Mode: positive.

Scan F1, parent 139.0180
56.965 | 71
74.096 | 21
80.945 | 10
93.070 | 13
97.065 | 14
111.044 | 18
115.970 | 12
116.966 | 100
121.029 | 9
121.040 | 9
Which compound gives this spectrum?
Reads as calcium adduct ion (CaC4H7N2O+). A better scan would help confirm this. (p = 0.77). Eluted at 3.8 min.

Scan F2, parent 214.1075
57.070 | 10 = C4H9+ (loss of C6H7NO4)
81.070 | 6 = C6H9+ (loss of C4H7NO4)
85.065 | 7 = C5H9O+ (loss of C5H7NO3)
88.076 | 22 = C4H10NO+ (loss of C6H6O3)
95.086 | 9 = C7H11+ (loss of C3H5NO4)
131.930 | 6
149.940 | 25
172.097 | 100 = C8H14NO3+ (loss of C2H2O)
172.956 | 6
214.107 | 25 = precursor
Best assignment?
Likely formula C10H15NO4 ([M+H]+, ion C10H16NO4+). (p = 0.85). Eluted at 3.8 min.

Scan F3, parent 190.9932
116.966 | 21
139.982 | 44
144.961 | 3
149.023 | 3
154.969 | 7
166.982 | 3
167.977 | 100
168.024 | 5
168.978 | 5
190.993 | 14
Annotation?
Likely inorganic or metal-containing ion. (p = 0.80). Eluted at 3.8 min.

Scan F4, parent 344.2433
89.060 | 8
102.091 | 92 = C5H12NO+
109.101 | 8 = C8H13+
123.117 | 18 = C9H15+
163.075 | 11 = C10H11O2+ (loss of C8H23NO3)
164.079 | 5
244.155 | 22 = C12H22NO4+ (loss of C6H12O)
270.076 | 7
316.081 | 12
344.243 | 100 = precursor
Best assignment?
Likely formula C18H33NO5 ([M+H]+, ion C18H34NO5+). Likely class: Fatty Acyls. A better scan would help confirm this. (p = 0.91). Eluted at 3.8 min.
Candidates for C18H33NO5 [M+H]+, with the chance of each: CCCOC(=O)CCC(=O)OC1CC(C)(C)N(CCO)C(C)(C)C1 (in silico), p=0.06 | CC(C)OC(=O)CCC(=O)OC1CC(C)(C)N(CCO)C(C)(C)C1 (in silico), p=0.04 | not listed, p=0.90

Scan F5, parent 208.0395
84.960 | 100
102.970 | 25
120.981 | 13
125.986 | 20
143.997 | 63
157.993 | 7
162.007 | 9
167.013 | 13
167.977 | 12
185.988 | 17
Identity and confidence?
Reads as calcium adduct ion (CaC7H10N3O2+). (p = 0.63). Eluted at 3.9 min.

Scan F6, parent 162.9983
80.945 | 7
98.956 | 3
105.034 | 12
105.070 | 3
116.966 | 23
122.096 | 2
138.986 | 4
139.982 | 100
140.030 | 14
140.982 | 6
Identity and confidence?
Likely inorganic or metal-containing ion. (p = 0.80). Eluted at 3.9 min.

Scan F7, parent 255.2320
57.070 | 81 = C4H9+ (loss of C12H22O2)
71.086 | 65 = C5H11+ (loss of C11H20O2)
81.070 | 58 = C6H9+ (loss of C10H22O2)
83.086 | 52 = C6H11+ (loss of C10H20O2)
95.085 | 52 = C7H11+ (loss of C9H20O2)
97.101 | 48 = C7H13+ (loss of C9H18O2)
121.101 | 49 = C9H13+ (loss of C7H18O2)
195.138 | 100
232.928 | 87
250.939 | 57
What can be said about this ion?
Composition C16H31O2+; not identified further. Likely class: Fatty Acyls. (p = 1.00). Eluted at 3.9 min.

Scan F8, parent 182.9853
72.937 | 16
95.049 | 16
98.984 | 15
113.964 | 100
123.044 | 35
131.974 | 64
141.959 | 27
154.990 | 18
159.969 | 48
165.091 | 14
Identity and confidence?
Reads as iron adduct ion (FeC5H7N2O2+). (p = 0.88). Eluted at 3.9 min.

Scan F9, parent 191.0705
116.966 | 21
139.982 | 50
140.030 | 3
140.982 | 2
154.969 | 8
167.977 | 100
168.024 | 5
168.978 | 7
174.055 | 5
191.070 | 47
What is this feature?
Ion formula probably C11H11O3+. A better scan would help confirm this. Some main peaks are unassigned, so the spectrum may be mixed. Eluted at 3.9 min.

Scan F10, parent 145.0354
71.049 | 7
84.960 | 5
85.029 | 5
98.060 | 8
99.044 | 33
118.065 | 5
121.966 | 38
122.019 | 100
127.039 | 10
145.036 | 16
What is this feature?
By mass alone: 99.044 C5H7O2+, 71.049 C4H7O+. Eluted at 3.9 min.

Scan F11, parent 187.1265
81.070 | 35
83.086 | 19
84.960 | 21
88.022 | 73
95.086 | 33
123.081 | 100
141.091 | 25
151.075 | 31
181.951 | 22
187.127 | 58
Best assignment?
Ion formula probably C9H19N2S+. Some main peaks are unassigned, so the spectrum may be mixed. Eluted at 3.9 min.

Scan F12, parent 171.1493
72.044 | 30 = C3H6NO+ (loss of C6H13N)
83.086 | 8 = C6H11+ (loss of C3H8N2O)
88.953 | 5
89.071 | 59 = C3H9N2O+ (loss of C6H10)
125.961 | 4
130.008 | 4
130.967 | 7
148.019 | 8
148.977 | 22
171.149 | 100 = precursor
What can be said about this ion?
[M+H]+ of C9H18N2O; a weak lead is 3-Cyclohexyl-1,1-dimethylurea, CN(C)C(=O)NC1CCCCC1 or something close to it. (p = 0.57). Eluted at 3.9 min.
Candidates for C9H18N2O [M+H]+, with the chance of each: 3-Cyclohexyl-1,1-dimethylurea, CN(C)C(=O)NC1CCCCC1, p=0.48 | not listed, p=0.52

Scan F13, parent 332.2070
102.091 | 3
102.892 | 2
105.034 | 3
113.060 | 14 = C6H9O2+
135.003 | 13
149.060 | 100 = C9H9O2+ (loss of C7H21NO4)
150.063 | 7
Which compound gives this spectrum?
Ion formula probably C16H30NO6+. Another ion of the same compound would help confirm this. (p = 0.62). Eluted at 4.0 min.

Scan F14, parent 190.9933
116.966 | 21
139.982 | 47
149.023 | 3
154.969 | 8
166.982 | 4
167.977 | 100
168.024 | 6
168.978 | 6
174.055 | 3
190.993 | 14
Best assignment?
Likely inorganic or metal-containing ion. (p = 0.80). Eluted at 4.0 min.

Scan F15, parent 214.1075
57.070 | 11 = C4H9+ (loss of C6H7NO4)
81.070 | 5 = C6H9+ (loss of C4H7NO4)
85.065 | 9 = C5H9O+ (loss of C5H7NO3)
86.097 | 5 = C5H12N+ (loss of C5H4O4)
88.076 | 24 = C4H10NO+ (loss of C6H6O3)
95.086 | 8 = C7H11+ (loss of C3H5NO4)
131.929 | 6
149.941 | 26
172.097 | 100 = C8H14NO3+ (loss of C2H2O)
214.107 | 23 = precursor
Best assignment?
Likely formula C10H15NO4 ([M+H]+, ion C10H16NO4+). (p = 0.85). Eluted at 4.0 min.

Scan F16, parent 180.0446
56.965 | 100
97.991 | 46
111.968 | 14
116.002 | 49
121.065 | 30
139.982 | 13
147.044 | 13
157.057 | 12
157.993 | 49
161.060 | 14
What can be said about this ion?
Unassigned. Eluted at 4.0 min.

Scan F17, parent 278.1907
80.948 | 17
91.054 | 19 = C7H7+ (loss of C13H17N)
105.070 | 20 = C8H9+ (loss of C12H15N)
117.070 | 15 = C9H9+ (loss of C11H15N)
124.087 | 12
149.023 | 66
156.011 | 11
204.044 | 26
233.133 | 37 = C18H17+ (loss of C2H7N)
278.191 | 100 = precursor
Identity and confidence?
Composition C20H24N+; not identified further. Likely class: Dibenzocycloheptenes. (p = 1.00). Eluted at 4.0 min.

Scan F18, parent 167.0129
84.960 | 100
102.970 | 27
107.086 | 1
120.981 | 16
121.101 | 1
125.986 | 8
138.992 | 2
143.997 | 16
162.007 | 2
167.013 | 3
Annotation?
Likely inorganic or metal-containing ion. (p = 0.80). Eluted at 4.0 min.

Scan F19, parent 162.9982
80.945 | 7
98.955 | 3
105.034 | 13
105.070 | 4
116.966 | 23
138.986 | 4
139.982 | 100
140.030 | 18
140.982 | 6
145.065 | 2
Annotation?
Likely inorganic or metal-containing ion. (p = 0.80). Eluted at 4.0 min.

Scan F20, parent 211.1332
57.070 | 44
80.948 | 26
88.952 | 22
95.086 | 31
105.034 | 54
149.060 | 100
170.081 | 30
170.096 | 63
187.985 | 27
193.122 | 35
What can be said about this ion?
Precursor loses H2O to 193.122. By mass alone: 95.086 C7H11+, 57.070 C4H9+. Eluted at 4.1 min.

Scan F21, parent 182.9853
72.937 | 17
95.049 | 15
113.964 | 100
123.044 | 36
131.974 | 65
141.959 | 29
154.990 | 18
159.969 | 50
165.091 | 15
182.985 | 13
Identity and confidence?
Reads as iron adduct ion (FeC5H7N2O2+). (p = 0.88). Eluted at 4.1 min.

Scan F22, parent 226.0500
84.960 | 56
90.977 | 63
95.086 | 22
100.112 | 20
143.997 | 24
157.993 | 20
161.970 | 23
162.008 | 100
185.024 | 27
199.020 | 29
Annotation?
Ion formula probably C13H8NO3+. Another ion of the same compound would help confirm this. Some main peaks are unassigned, so the spectrum may be mixed. Eluted at 4.1 min.

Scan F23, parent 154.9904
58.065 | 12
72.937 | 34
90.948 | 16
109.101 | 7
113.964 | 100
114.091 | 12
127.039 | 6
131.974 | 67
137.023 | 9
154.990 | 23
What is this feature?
Likely inorganic or metal-containing ion. (p = 0.80). Eluted at 4.1 min.

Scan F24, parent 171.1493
55.055 | 3 = C4H7+ (loss of C5H12N2O)
72.044 | 30 = C3H6NO+ (loss of C6H13N)
83.086 | 8 = C6H11+ (loss of C3H8N2O)
88.953 | 5
89.071 | 57 = C3H9N2O+ (loss of C6H10)
125.961 | 3
130.966 | 6
148.018 | 7
148.977 | 20
171.149 | 100 = precursor
Best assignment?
Likely formula C9H18N2O ([M+H]+, ion C9H19N2O+). (p = 0.87). Eluted at 4.1 min.
Candidates for C9H18N2O [M+H]+, with the chance of each: 3-Cyclohexyl-1,1-dimethylurea, CN(C)C(=O)NC1CCCCC1, p=0.48 | not listed, p=0.52

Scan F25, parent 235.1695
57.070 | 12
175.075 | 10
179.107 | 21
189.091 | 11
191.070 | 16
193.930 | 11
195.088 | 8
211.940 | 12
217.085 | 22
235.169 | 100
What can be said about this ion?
Ion formula probably C15H23O2+. Eluted at 4.1 min.

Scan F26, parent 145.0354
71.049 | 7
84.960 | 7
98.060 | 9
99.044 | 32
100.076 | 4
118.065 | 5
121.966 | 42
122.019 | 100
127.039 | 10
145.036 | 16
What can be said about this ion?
By mass alone: 99.044 C5H7O2+, 71.049 C4H7O+. Eluted at 4.1 min.

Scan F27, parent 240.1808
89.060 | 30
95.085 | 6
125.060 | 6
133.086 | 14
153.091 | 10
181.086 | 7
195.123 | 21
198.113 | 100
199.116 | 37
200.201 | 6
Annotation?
Ion formula probably C10H26NO5+. This spectrum alone may not be enough to confirm it. Some main peaks are unassigned, so the spectrum may be mixed. Eluted at 4.1 min.

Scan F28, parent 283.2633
57.070 | 34 = C4H9+
69.070 | 30 = C5H9+
71.086 | 32 = C5H11+
81.070 | 34 = C6H9+
83.085 | 30 = C6H11+
89.060 | 100
95.086 | 37 = C7H11+ (loss of C11H24O2)
133.086 | 36
239.149 | 25
265.107 | 24
What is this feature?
Likely formula C18H34O2 ([M+H]+, ion C18H35O2+). (p = 0.78). Eluted at 4.1 min.

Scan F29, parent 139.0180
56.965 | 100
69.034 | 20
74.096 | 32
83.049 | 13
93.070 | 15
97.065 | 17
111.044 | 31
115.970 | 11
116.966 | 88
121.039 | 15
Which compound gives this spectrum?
Reads as calcium adduct ion (CaC4H7N2O+). A better scan would help confirm this. (p = 0.77). Eluted at 4.2 min.

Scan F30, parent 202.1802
62.060 | 12 = C2H8NO+ (loss of C9H16O)
84.960 | 5
102.091 | 26 = C5H12NO+ (loss of C6H12O)
114.055 | 5
137.987 | 7
138.986 | 6
144.081 | 9
162.007 | 5
184.133 | 5
202.180 | 100 = precursor
Which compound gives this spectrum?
Likely formula C11H23NO2 ([M+H]+, ion C11H24NO2+). (p = 0.80). Eluted at 4.2 min.
Candidates for C11H23NO2 [M+H]+, with the chance of each: 4-Hydroxy-1-(2-hydroxyethyl)-2,2,6,6-tetramethylpiperidine, CC1(C)CC(O)CC(C)(C)N1CCO, p=0.35 | not listed, p=0.65

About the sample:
Instrument: Q Exactive
Study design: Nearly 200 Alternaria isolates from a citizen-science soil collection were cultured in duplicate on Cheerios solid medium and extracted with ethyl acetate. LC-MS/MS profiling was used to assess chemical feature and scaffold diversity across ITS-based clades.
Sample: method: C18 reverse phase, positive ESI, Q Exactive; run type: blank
Study: Chemical and Genetic Fungal Diversity
MassIVE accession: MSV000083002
